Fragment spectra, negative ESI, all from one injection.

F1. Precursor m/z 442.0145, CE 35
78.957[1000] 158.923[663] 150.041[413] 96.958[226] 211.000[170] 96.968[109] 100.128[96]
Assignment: The ion is C10H14N5O11P2-. Some main peaks are unassigned, so the spectrum may be mixed. It comes off at 10.4 min.

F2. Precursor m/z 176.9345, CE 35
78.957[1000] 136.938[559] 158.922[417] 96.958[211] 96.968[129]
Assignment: Reads as inorganic or metal-containing ion. Estimated probability 0.80. The spectrum may be mixed. It comes off at 10.4 min.

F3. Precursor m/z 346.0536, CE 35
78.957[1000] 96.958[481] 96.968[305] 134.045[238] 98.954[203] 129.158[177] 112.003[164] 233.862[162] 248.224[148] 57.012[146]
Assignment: The ion is C10H13N5O7P-. Some main peaks are unassigned, so the spectrum may be mixed. It comes off at 10.3 min.

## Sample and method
Organism: Mus musculus
Acquired on: Thermo Q Exactive Orbitrap
Genotype: wild type dam
Treatment: 13C-glucose infusion of dam for 3 hours
Time: embryonic day 18
Material: fetal brain
Health: normal pregnancy (euglycemic)
Dataset: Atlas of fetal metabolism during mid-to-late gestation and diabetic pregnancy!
